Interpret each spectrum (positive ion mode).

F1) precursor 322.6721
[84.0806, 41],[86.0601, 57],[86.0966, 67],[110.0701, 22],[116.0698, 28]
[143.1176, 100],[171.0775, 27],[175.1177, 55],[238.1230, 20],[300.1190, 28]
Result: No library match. No formula scored well. Small ions: 116.0698 C5H10NO2+, 86.0966 C5H12N+, 86.0601 C4H8NO+, 84.0806 C5H10N+. Possible markers: 86.0966 (leucine or isoleucine immonium), 84.0806 (lysine or pipecolate immonium). Retention time: 1.5 min.

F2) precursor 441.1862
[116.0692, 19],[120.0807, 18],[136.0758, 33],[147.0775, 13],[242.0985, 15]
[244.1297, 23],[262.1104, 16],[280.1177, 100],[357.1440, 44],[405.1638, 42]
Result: Tentative composition C20H29N2O9+. Retention time: 1.4 min.
Candidates for C20H28N2O9 [M+H]+, with the chance of each: O=C(CNC(Cc1ccc(O)cc1)C(=O)N1CCCC1C(=O)O)C(O)C(O)C(O)CO (in silico) 8%; O=C(O)C1CCCN1C(=O)C(Cc1ccc(O)cc1)NCC1(O)OC(CO)C(O)C1O (in silico) 4%; not listed 88%
Assigned peaks: m/z 405.1638 C20H25N2O7+; m/z 357.1440 C19H21N2O5+; m/z 280.1177 C14H18NO5+; m/z 262.1104 C17H14N2O+•; m/z 136.0758 C8H10NO+; m/z 120.0807 C8H10N+

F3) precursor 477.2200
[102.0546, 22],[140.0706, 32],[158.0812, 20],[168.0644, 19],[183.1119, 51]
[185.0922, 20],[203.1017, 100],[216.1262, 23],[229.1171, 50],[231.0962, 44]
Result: Reads as magnesium adduct ion (MgC15H39N3O10S+). Retention time: 1.5 min.

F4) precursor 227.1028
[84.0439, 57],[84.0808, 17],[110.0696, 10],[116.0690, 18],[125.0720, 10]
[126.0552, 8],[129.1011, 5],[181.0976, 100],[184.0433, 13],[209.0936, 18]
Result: Ion formula C10H15N2O4+; adduct and structure open. A better scan would help confirm this. Retention time: 1.5 min.
Assigned peaks: m/z 181.0976 C9H13N2O2+; m/z 126.0552 C6H8NO2+; m/z 84.0808 C5H10N+; m/z 84.0439 C4H6NO+

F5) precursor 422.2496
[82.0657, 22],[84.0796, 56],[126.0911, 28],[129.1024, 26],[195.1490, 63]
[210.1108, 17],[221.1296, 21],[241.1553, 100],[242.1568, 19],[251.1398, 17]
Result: C18H36N3O8+; most likely C18H35N3O8 as [M+H]+. No structure assigned. A better scan would help confirm this. Retention time: 1.3 min.
Assigned peaks: m/z 241.1553 C12H21N2O3+; m/z 221.1296 C12H17N2O2+; m/z 195.1490 C11H19N2O+; m/z 129.1024 C6H13N2O+; m/z 126.0911 C7H12NO+; m/z 82.0657 C5H8N+

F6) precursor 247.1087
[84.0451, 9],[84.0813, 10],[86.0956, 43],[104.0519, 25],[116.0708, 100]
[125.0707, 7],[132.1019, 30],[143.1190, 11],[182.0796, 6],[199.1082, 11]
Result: Tentative composition C13H15N2O3+. A better scan would help confirm this. Retention time: 1.5 min.

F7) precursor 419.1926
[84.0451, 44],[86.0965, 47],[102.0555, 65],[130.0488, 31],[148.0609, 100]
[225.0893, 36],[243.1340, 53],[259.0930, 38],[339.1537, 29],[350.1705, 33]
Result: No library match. No formula scored well. Small ions: 102.0555 C4H8NO2+, 86.0965 C5H12N+, 84.0451 C4H6NO+. Possible markers: 86.0965 (leucine or isoleucine immonium), 84.0451 (glutamate or glutamine fragment). Retention time: 1.5 min.

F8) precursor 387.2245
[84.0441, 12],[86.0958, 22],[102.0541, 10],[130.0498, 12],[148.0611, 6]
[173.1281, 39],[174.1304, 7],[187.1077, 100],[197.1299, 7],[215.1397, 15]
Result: Tentative composition C17H31N4O6+. Retention time: 1.3 min.
Assigned peaks: m/z 215.1397 C10H19N2O3+; m/z 187.1077 C8H15N2O3+; m/z 173.1281 C8H17N2O2+; m/z 148.0611 C5H10NO4+; m/z 130.0498 C5H8NO3+; m/z 102.0541 C4H8NO2+; m/z 86.0958 C5H12N+; m/z 84.0441 C4H6NO+

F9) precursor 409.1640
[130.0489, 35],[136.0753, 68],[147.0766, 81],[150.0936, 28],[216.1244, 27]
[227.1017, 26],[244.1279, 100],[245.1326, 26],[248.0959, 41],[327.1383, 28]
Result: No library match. No formula scored well. Small ions: 130.0489 C5H8NO3+. Retention time: 1.5 min.

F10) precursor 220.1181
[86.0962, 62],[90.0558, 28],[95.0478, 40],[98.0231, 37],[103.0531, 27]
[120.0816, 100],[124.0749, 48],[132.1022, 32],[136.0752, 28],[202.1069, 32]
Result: [M+H]+ of C9H17NO5; best candidate, uncertain: pantothenic acid, CC(C)(CO)C(O)C(=O)NCCC(=O)O. Retention time: 1.5 min.
Candidates for C9H17NO5 [M+H]+, with the chance of each: pantothenic acid, CC(C)(CO)C(O)C(=O)NCCC(=O)O 56%; Hyacinthacine c2, OCC1CC(O)C2C(O)C(O)C(CO)N12 7%; CC(=O)NC1C(C)OC(CO)C(O)C1O 7%; not listed 30%
Assigned peaks: m/z 202.1069 C9H16NO4+; m/z 136.0752 C8H10NO+; m/z 132.1022 C6H14NO2+; m/z 124.0749 C7H10NO+; m/z 120.0816 C8H10N+; m/z 98.0231 C4H4NO2+; m/z 90.0558 C3H8NO2+; m/z 86.0962 C5H12N+

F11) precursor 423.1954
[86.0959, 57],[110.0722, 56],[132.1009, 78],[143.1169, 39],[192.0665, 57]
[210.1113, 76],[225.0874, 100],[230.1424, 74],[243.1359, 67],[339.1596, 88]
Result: Tentative composition C17H31N2O10+. A better scan would help confirm this. Retention time: 1.5 min.
Assigned peaks: m/z 230.1424 C14H18N2O+•; m/z 225.0874 C10H13N2O4+; m/z 210.1113 C11H16NO3+; m/z 192.0665 C10H10NO3+; m/z 143.1169 C7H15N2O+; m/z 132.1009 C6H14NO2+; m/z 86.0959 C5H12N+

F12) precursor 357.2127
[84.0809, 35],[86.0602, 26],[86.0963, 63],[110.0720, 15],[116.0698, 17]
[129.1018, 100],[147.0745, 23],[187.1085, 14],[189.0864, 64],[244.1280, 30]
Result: Tentatively Ile-Pro-Gln, CCC(C)C(N)C(=O)N1CCCC1C(=O)NC(CCC(N)=O)C(=O)O or a related isomer (C16H28N4O5, [M+H]+). A better scan would help confirm this. Retention time: 1.5 min.
Candidates for C16H28N4O5 [M+H]+, with the chance of each: Ile-Pro-Gln, CCC(C)C(N)C(=O)N1CCCC1C(=O)NC(CCC(N)=O)C(=O)O 31%; Leu-Pro-Gln, CC(C)CC(N)C(=O)N1CCCC1C(=O)NC(CCC(N)=O)C(=O)O 16%; not listed 53%
Assigned peaks: m/z 244.1280 C10H18N3O4+; m/z 189.0864 C7H13N2O4+; m/z 187.1085 C8H15N2O3+; m/z 129.1018 C6H13N2O+; m/z 116.0698 C5H10NO2+; m/z 110.0720 C5H8N3+; m/z 86.0963 C5H12N+; m/z 86.0602 C4H8NO+; m/z 84.0809 C5H10N+

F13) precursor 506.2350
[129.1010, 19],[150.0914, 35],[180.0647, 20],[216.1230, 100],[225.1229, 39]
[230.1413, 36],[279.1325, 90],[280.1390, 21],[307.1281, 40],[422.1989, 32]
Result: C21H36N3O11+; most likely C21H35N3O11 as [M+H]+. No structure assigned. Retention time: 1.4 min.
Candidates for C21H35N3O11 [M+H]+, with the chance of each: CC(C)C(NCC(=O)C(O)C(O)C(O)CO)C(=O)NC(CCC(=O)O)C(=O)N1CCCC1C(=O)O (in silico) 13%; not listed 87%
Assigned peaks: m/z 280.1390 C11H22NO7+; m/z 279.1325 C14H19N2O4+; m/z 230.1413 C14H18N2O+•; m/z 225.1229 C11H17N2O3+; m/z 216.1230 C10H18NO4+; m/z 180.0647 C9H10NO3+; m/z 150.0914 C9H12NO+

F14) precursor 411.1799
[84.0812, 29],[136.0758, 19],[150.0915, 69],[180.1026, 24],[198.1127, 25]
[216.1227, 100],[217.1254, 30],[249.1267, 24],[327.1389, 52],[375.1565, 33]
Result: C16H31N2O8S+; most likely C16H30N2O8S as [M+H]+. No structure assigned. Retention time: 1.4 min.
Candidates for C16H30N2O8S [M+H]+, with the chance of each: CSCCC(NC(=O)C(NCC(=O)C(O)C(O)C(O)CO)C(C)C)C(=O)O (in silico) 9%; CSCCC(NC(=O)C(NCC1(O)OCC(O)C(O)C1O)C(C)C)C(=O)O (in silico) 4%; not listed 87%
Assigned peaks: m/z 375.1565 C16H27N2O6S+; m/z 327.1389 C15H23N2O4S+; m/z 249.1267 C10H21N2O3S+; m/z 216.1227 C10H18NO4+; m/z 198.1127 C10H16NO3+; m/z 180.1026 C10H14NO2+; m/z 150.0915 C9H12NO+; m/z 136.0758 C8H10NO+; m/z 84.0812 C5H10N+

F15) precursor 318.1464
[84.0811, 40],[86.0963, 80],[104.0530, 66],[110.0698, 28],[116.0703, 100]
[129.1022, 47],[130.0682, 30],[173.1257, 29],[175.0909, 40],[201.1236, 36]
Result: C13H24N3O4S+; most likely C13H23N3O4S as [M+H]+. No structure assigned. A better scan would help confirm this. Retention time: 1.5 min.
Candidates for C13H23N3O4S [M+H]+, with the chance of each: Met-Ala-Pro, CSCCC(N)C(=O)NC(C)C(=O)N1CCCC1C(=O)O 45%; not listed 55%
Assigned peaks: m/z 201.1236 C9H17N2O3+; m/z 175.0909 C7H15N2OS+; m/z 130.0682 C6H12NS+; m/z 129.1022 C6H13N2O+; m/z 116.0703 C5H10NO2+; m/z 104.0530 C4H10NS+; m/z 86.0963 C5H12N+; m/z 84.0811 C5H10N+

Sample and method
Species: Parabacteroides johnsonii
Instrument: maXis
Preparation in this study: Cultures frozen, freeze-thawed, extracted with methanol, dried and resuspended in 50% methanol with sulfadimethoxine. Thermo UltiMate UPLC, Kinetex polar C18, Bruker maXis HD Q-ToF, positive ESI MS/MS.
Run details: extract: methanol; time: 72 h anaerobic incubation; medium: reinforced clostridial medium with bile salts; strain: Parabacteroides johnsonii CL02T12C29; method: polar C18 reverse phase, positive ESI, maXis Q-ToF; material: bacterial culture
Data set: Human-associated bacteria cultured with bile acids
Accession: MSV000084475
